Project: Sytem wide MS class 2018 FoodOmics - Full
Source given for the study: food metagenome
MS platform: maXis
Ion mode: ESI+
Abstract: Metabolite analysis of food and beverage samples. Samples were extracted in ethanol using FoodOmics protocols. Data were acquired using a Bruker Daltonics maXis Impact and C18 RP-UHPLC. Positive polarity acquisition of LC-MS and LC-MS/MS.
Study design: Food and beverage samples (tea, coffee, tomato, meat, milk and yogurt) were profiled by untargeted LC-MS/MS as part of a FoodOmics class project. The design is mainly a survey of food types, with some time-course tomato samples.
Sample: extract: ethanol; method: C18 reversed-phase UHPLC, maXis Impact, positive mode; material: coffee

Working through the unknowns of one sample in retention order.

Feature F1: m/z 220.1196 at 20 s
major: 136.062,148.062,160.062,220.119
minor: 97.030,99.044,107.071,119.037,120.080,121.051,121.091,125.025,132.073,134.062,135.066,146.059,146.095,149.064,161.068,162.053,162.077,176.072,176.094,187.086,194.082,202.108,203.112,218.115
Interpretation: Tentatively Zeatin, CC(=CCNc1nc[nH]c2ncnc1-2)CO (C10H13N5O, [M+H]+). Class: Imidazopyrimidines. Confidence 0.50.
Ranked candidates for C10H13N5O [M+H]+: Zeatin, CC(=CCNc1nc[nH]c2ncnc1-2)CO 50%; CC1(C)OC1CNc1ncnc2nc[nH]c12 (in silico) 7%; 3-ethyl-1-(7H-purin-6-yl)azetidin-3-ol, CCC1(O)CN(c2ncnc3nc[nH]c23)C1 4%; something else 39%
Assigned peaks: m/z 162.077 C7H8N5+; m/z 160.062 C7H6N5+; m/z 148.062 C6H6N5+; m/z 136.062 C5H6N5+; m/z 121.051 C5H5N4+

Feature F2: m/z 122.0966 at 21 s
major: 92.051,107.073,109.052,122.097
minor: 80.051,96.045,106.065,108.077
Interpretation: Tentative composition C8H12N+. This spectrum alone may not be enough to confirm it. Confidence 0.76.
Assigned peaks: m/z 122.097 precursor; m/z 107.073 C7H9N+•; m/z 106.065 C7H8N+

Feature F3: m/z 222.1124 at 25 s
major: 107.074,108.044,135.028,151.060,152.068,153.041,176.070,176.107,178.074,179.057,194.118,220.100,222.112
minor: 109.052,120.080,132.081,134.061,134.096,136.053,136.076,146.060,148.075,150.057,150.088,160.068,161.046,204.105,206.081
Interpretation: The ion is C12H16NO3+. A better scan would help confirm this.

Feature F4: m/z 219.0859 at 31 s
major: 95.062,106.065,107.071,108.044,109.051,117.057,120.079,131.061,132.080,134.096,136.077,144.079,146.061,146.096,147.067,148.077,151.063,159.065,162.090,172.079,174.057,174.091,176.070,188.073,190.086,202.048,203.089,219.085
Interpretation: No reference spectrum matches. Formula: undetermined. Losses from the precursor: C2H4O2 to 159.065. By mass alone: 147.067 C7H7N4+, 109.051 C4H5N4+, 108.044 C6H6NO+, 106.065 C7H8N+.

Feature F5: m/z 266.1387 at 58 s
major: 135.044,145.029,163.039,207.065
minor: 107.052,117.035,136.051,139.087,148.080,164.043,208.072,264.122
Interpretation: Tentatively Caffeoylcholine, C[N+](C)(C)CCOC(=O)C=Cc1ccc(O)c(O)c1 (C14H20NO4, [M]+). Class: Cinnamic acids and derivatives. Confidence 0.69.
Ranked candidates for C14H20NO4 [M]+: Caffeoylcholine, C[N+](C)(C)CCOC(=O)C=Cc1ccc(O)c(O)c1 69%; something else 31%
Assigned peaks: m/z 207.065 C11H11O4+; m/z 163.039 C9H7O3+; m/z 145.029 C9H5O2+; m/z 135.044 C8H7O2+; m/z 117.035 C8H5O+

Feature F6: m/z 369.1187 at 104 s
major: 145.029,163.040,177.054
minor: 117.034,136.048,146.032,149.061,178.060,192.086,195.090,231.016
Interpretation: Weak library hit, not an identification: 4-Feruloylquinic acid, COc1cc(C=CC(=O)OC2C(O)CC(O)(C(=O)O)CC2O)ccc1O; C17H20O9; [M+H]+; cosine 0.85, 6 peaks. Formula: undetermined.

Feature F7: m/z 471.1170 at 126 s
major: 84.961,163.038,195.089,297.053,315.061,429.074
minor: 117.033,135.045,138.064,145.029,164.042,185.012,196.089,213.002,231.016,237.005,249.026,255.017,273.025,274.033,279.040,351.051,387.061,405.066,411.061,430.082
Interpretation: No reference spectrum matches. Formula: undetermined.

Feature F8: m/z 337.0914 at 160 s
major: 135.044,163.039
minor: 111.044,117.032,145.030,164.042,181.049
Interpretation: Tentative composition C16H17O8+. This ion alone may not settle the call. Confidence 0.64.
Assigned peaks: m/z 181.049 C9H9O4+; m/z 163.039 C9H7O3+; m/z 135.044 C8H7O2+; m/z 111.044 C6H7O2+
